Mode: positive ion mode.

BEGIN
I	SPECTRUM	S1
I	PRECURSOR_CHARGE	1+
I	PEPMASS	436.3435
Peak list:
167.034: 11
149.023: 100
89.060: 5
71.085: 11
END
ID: Ion C26H46NO4+, likely [M+NH4]+ of C26H42O4; structure open. Class: Benzene and substituted derivatives. (p = 0.80). Elutes at 3.7 min. Collision energy 35.
Ranked candidates for C26H42O4 [M+NH4]+: Dinonyl phthalate, CCCCCCCCCOC(=O)c1ccccc1C(=O)OCCCCCCCCC (0.10); dinonan-2-yl benzene-1,3-dicarboxylate, CCCCCCCC(C)OC(=O)c1cccc(C(=O)OC(C)CCCCCCC)c1 (0.03); Di(2,6-dimethyl-4-heptyl) phthalate, CC(C)CC(CC(C)C)OC(=O)c1ccccc1C(=O)OC(CC(C)C)CC(C)C (0.03); something else (0.84)
Peak assignments: m/z 167.034 C8H7O4+; m/z 149.023 C8H5O3+; m/z 71.085 C5H11+

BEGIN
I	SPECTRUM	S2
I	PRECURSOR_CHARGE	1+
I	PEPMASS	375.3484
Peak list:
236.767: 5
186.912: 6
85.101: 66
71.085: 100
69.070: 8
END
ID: Tentative composition C22H47O4+. (p = 0.85). Elutes at 3.7 min. Collision energy 35.
Ranked candidates for C22H46O4 [M+H]+: 1-(1-hydroxyundecylperoxy)undecan-1-ol, CCCCCCCCCCC(O)OOC(O)CCCCCCCCCC (0.06); 4-octadecoxybutane-1,2,3-triol, CCCCCCCCCCCCCCCCCCOCC(O)C(O)CO (0.03); 1-o-(2r-hydroxy-nonadecyl)-glycerol, CCCCCCCCCCCCCCCCCC(O)COCC(O)CO (0.03); something else (0.88)
Peak assignments: m/z 85.101 C6H13+; m/z 71.085 C5H11+; m/z 69.070 C5H9+

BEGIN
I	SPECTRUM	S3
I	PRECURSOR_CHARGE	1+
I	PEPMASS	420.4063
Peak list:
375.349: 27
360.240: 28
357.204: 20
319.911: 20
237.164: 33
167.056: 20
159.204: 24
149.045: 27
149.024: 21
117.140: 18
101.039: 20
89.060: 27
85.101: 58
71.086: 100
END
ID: Precursor loses C2H7N to 375.349. Low-mass fragments fit 89.060 C4H9O2+, 85.101 C6H13+, 71.086 C5H11+. Commonly read as 89.060 (polyethylene glycol unit), though other structures fit. Elutes at 3.7 min. Collision energy 35.

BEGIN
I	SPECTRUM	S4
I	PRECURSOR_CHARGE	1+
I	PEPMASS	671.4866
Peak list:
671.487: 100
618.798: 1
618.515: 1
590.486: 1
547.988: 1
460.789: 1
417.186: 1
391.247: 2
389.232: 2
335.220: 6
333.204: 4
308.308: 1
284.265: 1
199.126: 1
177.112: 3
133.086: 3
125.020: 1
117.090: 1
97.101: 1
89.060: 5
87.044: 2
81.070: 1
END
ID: Tentative composition C39H68NaO7+. Elutes at 3.7 min. Collision energy 35.
Peak assignments: m/z 671.487 C39H68NaO7+ (precursor); m/z 389.232 C23H33O5+; m/z 335.220 C18H32NaO4+; m/z 333.204 C18H30NaO4+; m/z 125.020 C4H6NaO3+; m/z 117.090 C6H13O2+; m/z 97.101 C7H13+; m/z 87.044 C4H7O2+; m/z 81.070 C6H9+

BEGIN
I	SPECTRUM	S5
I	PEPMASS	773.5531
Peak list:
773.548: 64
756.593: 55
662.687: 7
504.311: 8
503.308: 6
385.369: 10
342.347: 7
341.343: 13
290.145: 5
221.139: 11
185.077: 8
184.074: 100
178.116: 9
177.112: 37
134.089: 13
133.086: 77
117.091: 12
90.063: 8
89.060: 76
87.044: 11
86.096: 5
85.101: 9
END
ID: Tentatively the lipid PC 34:3;O (C42H78NO9P, [M+H]+). What was isolated is the M+1 isotope of that ion. (p = 0.67) The spectrum may be mixed. Elutes at 3.7 min. Collision energy 35.

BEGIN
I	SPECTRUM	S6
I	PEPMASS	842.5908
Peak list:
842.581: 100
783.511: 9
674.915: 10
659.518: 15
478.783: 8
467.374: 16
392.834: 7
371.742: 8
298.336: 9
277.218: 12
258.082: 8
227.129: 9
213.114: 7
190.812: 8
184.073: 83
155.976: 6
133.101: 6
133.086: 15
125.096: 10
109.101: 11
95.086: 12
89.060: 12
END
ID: Low-mass fragments fit 125.096 C8H13O+, 109.101 C8H13+, 95.086 C7H11+, 89.060 C4H9O2+. The spectrum may be mixed. Elutes at 3.7 min. Collision energy 35.

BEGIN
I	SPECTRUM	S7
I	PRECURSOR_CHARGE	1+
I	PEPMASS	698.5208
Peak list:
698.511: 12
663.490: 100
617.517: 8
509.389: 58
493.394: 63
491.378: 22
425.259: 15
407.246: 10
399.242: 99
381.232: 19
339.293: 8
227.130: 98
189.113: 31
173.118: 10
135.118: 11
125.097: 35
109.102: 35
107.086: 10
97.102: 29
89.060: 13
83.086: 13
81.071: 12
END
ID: Tentative composition C39H72NO9+. Elutes at 3.8 min. Collision energy 35.

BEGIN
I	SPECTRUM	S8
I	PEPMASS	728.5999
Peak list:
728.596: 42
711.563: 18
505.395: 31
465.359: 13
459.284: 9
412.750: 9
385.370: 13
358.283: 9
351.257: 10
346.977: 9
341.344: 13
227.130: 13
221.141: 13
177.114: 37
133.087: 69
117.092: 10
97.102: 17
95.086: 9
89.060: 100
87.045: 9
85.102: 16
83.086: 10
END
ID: Low-mass fragments fit 97.102 C7H13+, 95.086 C7H11+, 89.060 C4H9O2+, 87.045 C4H7O2+, 85.102 C6H13+, 83.086 C6H11+. Commonly read as 89.060 (polyethylene glycol unit), though other structures fit. Elutes at 3.8 min. Collision energy 35.

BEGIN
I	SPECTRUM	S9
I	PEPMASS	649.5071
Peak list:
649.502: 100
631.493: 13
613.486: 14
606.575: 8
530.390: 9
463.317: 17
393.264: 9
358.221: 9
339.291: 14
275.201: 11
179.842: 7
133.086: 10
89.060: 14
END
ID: Tentative composition C39H69O7+. A better scan would help confirm this. (p = 0.69) The spectrum may be mixed. Elutes at 3.8 min. Collision energy 35.
Ranked candidates for C39H68O7 [M+H]+: Uvaricin, CCCCCCCCCCC(OC(C)=O)C1CCC(C2CCC(C(O)CCCCCCCCCCCCC3=CC(C)OC3=O)O2)O1 (0.14); CCCCCCCCCCCCC=CCCC(O)C1CCC(C2CCC(CCCCCCC(O)CC3=CC(C)OC3=O)O2)OCO1 (0.03); something else (0.83)
Peak assignments: m/z 649.502 C39H69O7+ (precursor); m/z 631.493 C39H67O6+ loss of H2O; m/z 613.486 C39H65O5+ loss of 2 H2O; m/z 393.264 C23H37O5+; m/z 339.291 C21H39O3+; m/z 275.201 C18H27O2+

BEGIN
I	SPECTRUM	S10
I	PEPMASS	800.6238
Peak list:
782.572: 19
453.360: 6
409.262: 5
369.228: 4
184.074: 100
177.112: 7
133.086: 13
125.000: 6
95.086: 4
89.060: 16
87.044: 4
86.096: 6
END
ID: Low-mass fragments fit 89.060 C4H9O2+, 86.096 C5H12N+. Commonly read as 89.060 (polyethylene glycol unit), though other structures fit. The spectrum may be mixed. Elutes at 3.8 min. Collision energy 35.

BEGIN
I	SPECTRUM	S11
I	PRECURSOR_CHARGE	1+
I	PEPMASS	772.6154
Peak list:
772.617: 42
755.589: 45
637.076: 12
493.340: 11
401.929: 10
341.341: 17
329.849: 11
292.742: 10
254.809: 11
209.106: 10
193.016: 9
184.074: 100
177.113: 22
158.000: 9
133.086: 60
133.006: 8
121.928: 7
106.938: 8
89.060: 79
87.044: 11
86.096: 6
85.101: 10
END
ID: Precursor loses NH3 to 755.589. Low-mass fragments fit 89.060 C4H9O2+, 87.044 C4H7O2+, 86.096 C5H12N+, 85.101 C6H13+. Commonly read as 89.060 (polyethylene glycol unit), though other structures fit. Elutes at 3.8 min. Collision energy 35.

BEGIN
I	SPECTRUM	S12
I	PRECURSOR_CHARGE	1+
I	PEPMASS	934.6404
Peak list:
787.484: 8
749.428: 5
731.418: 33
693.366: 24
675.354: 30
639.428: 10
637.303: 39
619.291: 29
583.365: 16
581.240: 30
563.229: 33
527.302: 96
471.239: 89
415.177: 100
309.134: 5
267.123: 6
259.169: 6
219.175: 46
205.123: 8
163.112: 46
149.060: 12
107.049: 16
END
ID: [M+NH4]+ of C56H84O10; best candidate, uncertain: CC(C)(C)c1cc(CCC(=O)OCC(CO)(COC(=O)CCc2cc(C(C)(C)C)c(O)c(C(C)(C)C)c2)COC(=O)CCc2cc(C(C)(C)C)c(O)c(C(C)(C)C)c2)cc(C(C)(C)C)c1O. (p = 0.53). Elutes at 3.8 min. Collision energy 35.
Ranked candidates for C56H84O10 [M+NH4]+: CC(C)(C)c1cc(CCC(=O)OCC(CO)(COC(=O)CCc2cc(C(C)(C)C)c(O)c(C(C)(C)C)c2)COC(=O)CCc2cc(C(C)(C)C)c(O)c(C(C)(C)C)c2)cc(C(C)(C)C)c1O (0.53); something else (0.47)
Peak assignments: m/z 749.428 C44H61O10+; m/z 693.366 C40H53O10+; m/z 639.428 C39H59O7+; m/z 637.303 C36H45O10+; m/z 583.365 C35H51O7+; m/z 581.240 C32H37O10+; m/z 527.302 C31H43O7+; m/z 471.239 C27H35O7+; m/z 415.177 C23H27O7+; m/z 309.134 C16H21O6+; m/z 267.123 C14H19O5+; m/z 259.169 C17H23O2+; m/z 219.175 C15H23O+; m/z 205.123 C13H17O2+; m/z 163.112 C11H15O+; m/z 149.060 C9H9O2+; m/z 107.049 C7H7O+

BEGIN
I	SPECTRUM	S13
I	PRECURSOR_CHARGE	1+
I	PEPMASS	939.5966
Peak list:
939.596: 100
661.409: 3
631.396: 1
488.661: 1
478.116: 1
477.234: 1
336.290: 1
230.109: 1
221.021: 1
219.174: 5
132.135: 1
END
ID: Tentative composition C56H84NaO10+. (p = 0.51). Elutes at 3.8 min. Collision energy 35.
Ranked candidates for C56H84O10 [M+Na]+: CC(C)(C)c1cc(CCC(=O)OCC(CO)(COC(=O)CCc2cc(C(C)(C)C)c(O)c(C(C)(C)C)c2)COC(=O)CCc2cc(C(C)(C)C)c(O)c(C(C)(C)C)c2)cc(C(C)(C)C)c1O (0.39); something else (0.61)
Peak assignments: m/z 939.596 C56H84NaO10+ (precursor); m/z 631.396 C38H56NaO6+; m/z 230.109 C18H14+•; m/z 219.174 C15H23O+

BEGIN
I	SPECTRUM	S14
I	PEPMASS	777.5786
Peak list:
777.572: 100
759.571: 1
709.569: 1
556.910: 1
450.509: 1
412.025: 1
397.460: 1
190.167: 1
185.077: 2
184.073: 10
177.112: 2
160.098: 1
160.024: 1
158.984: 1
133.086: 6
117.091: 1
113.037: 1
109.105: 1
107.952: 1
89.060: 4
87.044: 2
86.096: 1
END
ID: Low-mass fragments fit 117.091 C6H13O2+, 89.060 C4H9O2+, 87.044 C4H7O2+, 86.096 C5H12N+. Commonly read as 89.060 (polyethylene glycol unit), though other structures fit. The spectrum may be mixed. Elutes at 3.8 min. Collision energy 35.

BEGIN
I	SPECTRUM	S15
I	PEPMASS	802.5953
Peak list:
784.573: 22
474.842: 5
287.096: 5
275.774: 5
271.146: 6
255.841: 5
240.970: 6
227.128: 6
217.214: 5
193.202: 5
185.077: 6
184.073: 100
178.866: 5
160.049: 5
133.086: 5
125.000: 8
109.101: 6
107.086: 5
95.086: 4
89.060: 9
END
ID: Low-mass fragments fit 109.101 C8H13+, 89.060 C4H9O2+. The spectrum may be mixed. Elutes at 3.8 min. Collision energy 35.

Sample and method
Organism: Homo sapiens
MS platform: Obitrap ID-X Tribrid
Study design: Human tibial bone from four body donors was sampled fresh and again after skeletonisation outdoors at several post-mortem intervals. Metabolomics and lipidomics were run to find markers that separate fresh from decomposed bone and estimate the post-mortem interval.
Decomposition stage: Fresh
Time: 2-10 days (fresh, pre-placement)
Method: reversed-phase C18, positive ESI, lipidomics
Clinical group: deceased body donor
Material: tibial bone
Data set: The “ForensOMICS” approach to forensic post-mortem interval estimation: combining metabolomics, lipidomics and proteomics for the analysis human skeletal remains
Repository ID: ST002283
